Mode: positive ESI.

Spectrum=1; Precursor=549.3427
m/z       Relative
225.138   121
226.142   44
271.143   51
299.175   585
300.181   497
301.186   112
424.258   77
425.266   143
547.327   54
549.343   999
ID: C32H45N4O4+; most likely C32H44N4O4 as [M+H]+. No structure assigned. Class: Tetrapyrroles and derivatives. This scan alone may not settle the call. Confidence 0.87. Observed at 183 s.
Peak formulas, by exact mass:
  549.343 C32H45N4O4+ (precursor)
  425.266 C27H37O4+
  424.258 C25H34N3O3+
  300.181 C18H24N2O2+•
  299.175 C18H23N2O2+
  271.143 C16H19N2O2+
  225.138 C15H17N2+

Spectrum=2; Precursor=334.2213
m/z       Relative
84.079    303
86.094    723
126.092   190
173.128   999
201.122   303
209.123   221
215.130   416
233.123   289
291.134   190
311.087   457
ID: By mass alone: 126.092 C7H12NO+. No formula scored well. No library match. Observed at 150 s.

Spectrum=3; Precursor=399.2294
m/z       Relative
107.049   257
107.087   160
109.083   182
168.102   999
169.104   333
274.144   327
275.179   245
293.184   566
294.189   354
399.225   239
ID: C23H31N2O4+; most likely C23H30N2O4 as [M+H]+. No structure assigned. This scan alone may not settle the call. Confidence 0.72. Observed at 185 s.
Peak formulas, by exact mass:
  399.225 C23H31N2O4+ (precursor)
  293.184 C16H25N2O3+
  275.179 C21H23+
  274.144 C16H20NO3+
  168.102 C9H14NO2+
  107.049 C7H7O+

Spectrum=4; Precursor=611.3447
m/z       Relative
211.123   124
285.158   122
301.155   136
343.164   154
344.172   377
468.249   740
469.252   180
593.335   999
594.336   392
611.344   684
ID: C33H47N4O7+; most likely C33H46N4O7 as [M+H]+. No structure assigned. Confidence 0.97. Observed at 168 s.
Peak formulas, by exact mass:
  611.344 C33H47N4O7+ (precursor)
  344.172 C19H24N2O4+•
  343.164 C19H23N2O4+
  301.155 C17H21N2O3+
  285.158 C17H21N2O2+
  211.123 C14H15N2+

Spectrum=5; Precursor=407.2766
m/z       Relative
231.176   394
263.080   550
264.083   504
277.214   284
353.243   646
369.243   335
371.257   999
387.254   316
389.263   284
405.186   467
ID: Composition C24H39O5+; not identified further. This scan alone may not settle the call. Observed at 183 s.

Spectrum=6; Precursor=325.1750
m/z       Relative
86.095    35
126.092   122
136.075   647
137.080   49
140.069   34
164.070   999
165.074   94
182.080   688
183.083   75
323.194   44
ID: Ion formula probably C16H25N2O5+. This scan alone may not settle the call. Confidence 0.71. Observed at 157 s.
Peak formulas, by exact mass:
  182.080 C9H12NO3+
  164.070 C9H10NO2+
  136.075 C8H10NO+
  126.092 C7H12NO+

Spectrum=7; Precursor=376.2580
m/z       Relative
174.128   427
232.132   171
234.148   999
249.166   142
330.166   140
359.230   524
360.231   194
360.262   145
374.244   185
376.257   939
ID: C21H34N3O3+; most likely C21H33N3O3 as [M+H]+. No structure assigned. This scan alone may not settle the call. Confidence 0.72. Observed at 164 s.
Peak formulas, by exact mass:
  376.257 C21H34N3O3+ (precursor)
  359.230 C21H31N2O3+ (NH3 lost)
  234.148 C14H20NO2+
  232.132 C14H18NO2+
  174.128 C12H16N+

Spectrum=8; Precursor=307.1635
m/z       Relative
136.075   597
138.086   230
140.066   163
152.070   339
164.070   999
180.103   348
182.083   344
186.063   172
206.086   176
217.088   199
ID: Ion formula probably C16H23N2O4+. This scan alone may not settle the call. Confidence 0.78. Observed at 156 s.
Peak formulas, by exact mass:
  217.088 C16H11N+•
  186.063 C7H10N2O4+•
  164.070 C9H10NO2+
  152.070 C8H10NO2+
  136.075 C8H10NO+

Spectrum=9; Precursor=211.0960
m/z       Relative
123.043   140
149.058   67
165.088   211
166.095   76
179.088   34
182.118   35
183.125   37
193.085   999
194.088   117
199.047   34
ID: C11H15O4+; most likely C11H14O4 as [M+H]+. No structure assigned. This scan alone may not settle the call. Confidence 0.73. Observed at 151 s.
Peak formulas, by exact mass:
  193.085 C11H13O3+ (H2O lost)
  149.058 C9H9O2+ (C2H6O2 lost)
  123.043 C7H7O2+ (C4H8O2 lost)

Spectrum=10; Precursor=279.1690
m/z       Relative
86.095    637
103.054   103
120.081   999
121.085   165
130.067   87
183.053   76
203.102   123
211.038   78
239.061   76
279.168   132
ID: Tentatively H-Leu-Phe-OH, CC(C)CC(N)C(=O)NC(Cc1ccccc1)C(=O)O or a related isomer (C15H22N2O3, [M+H]+). Confidence 0.58. Observed at 149 s.
Chance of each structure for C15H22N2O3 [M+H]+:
  0.20 H-Leu-Phe-OH, CC(C)CC(N)C(=O)NC(Cc1ccccc1)C(=O)O
  0.04 H-Ile-Phe, CCC(C)C(N)C(=O)NC(Cc1ccccc1)C(=O)O
  0.03 H-Phe-Leu-OH, CC(C)CC(NC(=O)C(N)Cc1ccccc1)C(=O)O
  0.73 none of these
Peak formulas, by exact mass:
  279.168 C15H23N2O3+ (precursor)
  120.081 C8H10N+
  103.054 C8H7+
  86.095 C5H12N+

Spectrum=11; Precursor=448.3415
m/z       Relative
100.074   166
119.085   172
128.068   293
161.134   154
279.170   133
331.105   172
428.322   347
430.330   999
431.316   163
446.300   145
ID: Composition C27H46NO4+; not identified further. Some main peaks are unassigned, so the spectrum may be mixed. Observed at 176 s.

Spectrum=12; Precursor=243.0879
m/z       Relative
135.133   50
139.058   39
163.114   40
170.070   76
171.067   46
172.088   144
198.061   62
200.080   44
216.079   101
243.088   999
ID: Composition C12H11N4O2+; not identified further. Observed at 162 s.

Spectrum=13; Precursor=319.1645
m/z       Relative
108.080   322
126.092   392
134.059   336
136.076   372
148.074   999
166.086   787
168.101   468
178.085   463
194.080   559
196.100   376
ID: C17H23N2O4+; most likely C17H22N2O4 as [M+H]+. No structure assigned. Confidence 0.79. Observed at 168 s.
Peak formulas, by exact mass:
  196.100 C13H12N2+•
  194.080 C10H12NO3+
  178.085 C10H12NO2+
  168.101 C9H14NO2+
  166.086 C9H12NO2+
  136.076 C8H10NO+
  134.059 C8H8NO+
  126.092 C7H12NO+
  108.080 C7H10N+

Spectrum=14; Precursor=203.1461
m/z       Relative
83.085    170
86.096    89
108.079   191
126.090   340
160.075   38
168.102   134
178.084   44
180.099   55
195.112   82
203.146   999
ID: By mass alone: 83.085 C6H11+. No formula scored well. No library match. Observed at 148 s.

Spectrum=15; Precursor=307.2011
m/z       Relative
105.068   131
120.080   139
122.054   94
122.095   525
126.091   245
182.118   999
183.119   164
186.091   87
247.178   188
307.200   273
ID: C17H27N2O3+; most likely C17H26N2O3 as [M+H]+. No structure assigned. Observed at 180 s.

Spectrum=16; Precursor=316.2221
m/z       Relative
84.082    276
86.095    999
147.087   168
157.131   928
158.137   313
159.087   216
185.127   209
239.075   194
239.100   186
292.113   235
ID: Ion formula probably C15H30N3O4+. This scan alone may not settle the call. Some main peaks are unassigned, so the spectrum may be mixed. Observed at 148 s.

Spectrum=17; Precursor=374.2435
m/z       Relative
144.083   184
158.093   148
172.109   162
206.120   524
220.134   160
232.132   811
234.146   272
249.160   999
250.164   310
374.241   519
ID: C21H32N3O3+; most likely C21H31N3O3 as [M+H]+. No structure assigned. This scan alone may not settle the call. Confidence 0.79. Observed at 163 s.
Peak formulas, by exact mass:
  374.241 C21H32N3O3+ (precursor)
  249.160 C14H21N2O2+
  232.132 C14H18NO2+
  220.134 C13H18NO2+

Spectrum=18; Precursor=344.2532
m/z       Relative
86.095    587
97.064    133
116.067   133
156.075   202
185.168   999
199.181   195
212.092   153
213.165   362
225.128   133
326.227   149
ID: Ion formula probably C17H34N3O4+. This scan alone may not settle the call. Observed at 153 s.

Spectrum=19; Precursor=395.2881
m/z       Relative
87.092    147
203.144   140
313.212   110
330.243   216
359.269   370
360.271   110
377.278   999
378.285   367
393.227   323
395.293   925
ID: Losses from the precursor: H2O to 377.278. Tentative formulas, best first: C22H39N2O4+, score 0.76. If right, neutral C22H38N2O4, [M+H]+. If C22H39N2O4+: main product ions: 377.278 C22H37N2O3+, 359.269 C22H35N2O2+, 330.243 C21H32NO2+, 313.212 C16H29N2O4+, 87.092 C4H11N2+. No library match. Observed at 190 s.

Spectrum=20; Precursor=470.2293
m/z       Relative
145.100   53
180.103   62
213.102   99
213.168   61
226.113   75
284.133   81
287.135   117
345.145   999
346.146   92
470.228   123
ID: By mass alone: 145.100 C11H13+. No formula scored well. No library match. Observed at 177 s.

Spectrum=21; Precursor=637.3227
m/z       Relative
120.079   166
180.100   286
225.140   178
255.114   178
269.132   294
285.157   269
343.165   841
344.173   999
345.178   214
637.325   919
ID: C34H45N4O8+; most likely C17H22N2O4 as [2M+H]+. No structure assigned. Another ion of the same compound would help confirm this. Confidence 0.81. Observed at 165 s.
Peak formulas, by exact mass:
  637.325 C34H45N4O8+ (precursor)
  344.173 C22H22N3O+
  343.165 C19H23N2O4+
  180.100 C8H12N4O+•

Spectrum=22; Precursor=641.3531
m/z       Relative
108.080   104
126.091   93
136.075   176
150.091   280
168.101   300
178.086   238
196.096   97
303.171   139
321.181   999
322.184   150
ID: C34H49N4O8+; most likely C17H24N2O4 as [2M+H]+. No structure assigned. Another ion of the same compound would help confirm this. Confidence 0.76. Observed at 169 s.
Peak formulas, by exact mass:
  321.181 C17H25N2O4+
  303.171 C17H23N2O3+
  196.096 C10H14NO3+
  178.086 C10H12NO2+
  168.101 C9H14NO2+
  150.091 C9H12NO+
  136.075 C8H10NO+
  126.091 C7H12NO+
  108.080 C7H10N+

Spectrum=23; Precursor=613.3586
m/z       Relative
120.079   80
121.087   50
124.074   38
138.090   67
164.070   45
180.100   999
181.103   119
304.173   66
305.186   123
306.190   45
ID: Ion formula probably C33H49N4O7+. Confidence 0.70. Observed at 183 s.
Peak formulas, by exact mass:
  305.186 C17H25N2O3+
  304.173 C14H26NO6+
  180.100 C10H14NO2+
  164.070 C9H10NO2+
  138.090 C8H12NO+

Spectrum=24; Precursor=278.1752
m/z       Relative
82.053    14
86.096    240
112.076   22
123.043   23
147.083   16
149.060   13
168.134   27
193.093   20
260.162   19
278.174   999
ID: C16H24NO3+; most likely C16H23NO3 as [M+H]+. No structure assigned. Confidence 0.81. Observed at 182 s.
Peak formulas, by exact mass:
  278.174 C16H24NO3+ (precursor)
  149.060 C9H9O2+
  123.043 C7H7O2+
  112.076 C6H10NO+
  86.096 C5H12N+

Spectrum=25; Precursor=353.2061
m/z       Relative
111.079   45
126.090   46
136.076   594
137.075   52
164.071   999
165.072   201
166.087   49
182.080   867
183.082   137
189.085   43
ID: Ion formula probably C18H29N2O5+. Confidence 0.71. Observed at 171 s.
Peak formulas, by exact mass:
  189.085 C7H13N2O4+
  182.080 C9H12NO3+
  166.087 C9H12NO2+
  164.071 C9H10NO2+
  136.076 C8H10NO+
  126.090 C7H12NO+
  111.079 C7H11O+

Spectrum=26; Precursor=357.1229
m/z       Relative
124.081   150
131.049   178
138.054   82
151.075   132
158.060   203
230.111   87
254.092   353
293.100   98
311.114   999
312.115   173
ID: Ion formula probably C22H17N2O3+. Observed at 155 s.

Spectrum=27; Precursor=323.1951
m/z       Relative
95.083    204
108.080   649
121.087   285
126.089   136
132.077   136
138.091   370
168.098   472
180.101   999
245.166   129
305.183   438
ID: Ion formula probably C17H27N2O4+. Another ion of the same compound would help confirm this. Confidence 0.71. Observed at 165 s.
Peak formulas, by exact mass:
  305.183 C17H25N2O3+ (H2O lost)
  180.101 C10H14NO2+
  138.091 C8H12NO+
  108.080 C7H10N+

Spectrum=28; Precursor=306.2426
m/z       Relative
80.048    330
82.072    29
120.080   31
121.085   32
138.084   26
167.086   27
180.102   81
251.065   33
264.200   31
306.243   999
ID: Ion formula probably C19H32NO2+. Observed at 187 s.

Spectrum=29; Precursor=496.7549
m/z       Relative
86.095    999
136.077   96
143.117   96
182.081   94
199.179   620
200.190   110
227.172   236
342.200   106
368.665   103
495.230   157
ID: By mass alone: 86.095 C5H12N+. Commonly read as 86.095 (leucine or isoleucine immonium), though other structures fit. No formula scored well. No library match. Observed at 146 s.

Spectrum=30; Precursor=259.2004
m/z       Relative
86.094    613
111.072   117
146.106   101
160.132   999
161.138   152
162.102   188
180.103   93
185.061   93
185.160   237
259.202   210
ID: Composition C13H27N2O3+; not identified further. This scan alone may not settle the call. Observed at 160 s.

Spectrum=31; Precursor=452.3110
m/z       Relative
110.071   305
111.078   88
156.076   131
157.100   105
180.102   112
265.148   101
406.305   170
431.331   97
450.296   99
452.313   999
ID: Ion formula probably C24H42N3O5+. Observed at 177 s.

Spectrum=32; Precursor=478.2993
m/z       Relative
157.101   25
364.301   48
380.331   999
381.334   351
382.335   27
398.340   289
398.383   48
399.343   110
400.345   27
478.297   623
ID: Ion formula probably C27H44NO4S+. Confidence 0.63. Observed at 180 s.
Peak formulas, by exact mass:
  478.297 C27H44NO4S+ (precursor)
  398.340 C27H44NO+ (SO3 lost)
  380.331 C27H42N+ (H2O4S lost)
  364.301 C23H42NS+

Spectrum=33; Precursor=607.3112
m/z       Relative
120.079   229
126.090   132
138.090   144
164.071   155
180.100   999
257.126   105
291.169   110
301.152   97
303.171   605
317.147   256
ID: Ion formula probably C33H43N4O7+. Confidence 0.53. Observed at 179 s.
Chance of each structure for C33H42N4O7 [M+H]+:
  0.05 CCC1C(=Cc2[nH]c(Cc3[nH]c(CC4NC(=O)C(C=CO)=C4C)c(C)c3CCC(=O)O)c(CCC(=O)O)c2C)NC(=O)C1C
  0.03 C=CC1=C(C)C(Cc2[nH]c(Cc3[nH]c(C=C4NC(=O)C(C)C4CC)c(C)c3CCC(=O)O)c(CCC(=O)O)c2C)N2OC12O
  0.03 CC=C1C(=O)NC(Cc2[nH]c(Cc3[nH]c(C=C4NC(=O)C(C)C4CC)c(C)c3CCC(=O)O)c(CCC(=O)O)c2C)C1=CO
  0.89 none of these
Peak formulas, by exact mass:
  317.147 C17H21N2O4+
  303.171 C17H23N2O3+
  301.152 C17H21N2O3+
  291.169 C16H23N2O3+
  257.126 C12H19NO5+•
  138.090 C8H12NO+
  126.090 C7H12NO+
  120.079 C8H10N+

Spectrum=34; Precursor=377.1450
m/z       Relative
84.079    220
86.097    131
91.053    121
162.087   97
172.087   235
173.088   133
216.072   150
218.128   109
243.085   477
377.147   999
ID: By mass alone: 91.053 C7H7+, 86.097 C5H12N+. Commonly read as 91.053 (benzyl or tropylium), 86.097 (leucine or isoleucine immonium), though other structures fit. No formula scored well. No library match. Observed at 143 s.

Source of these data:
Sample origin: Homo sapiens
Acquired on: maXis
Extract: methanol-water (1:1)
Method: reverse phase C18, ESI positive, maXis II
Clinical group: liver cirrhosis
Material: feces
Dataset: twin study
Keywords: fecal, NAFLD, twins
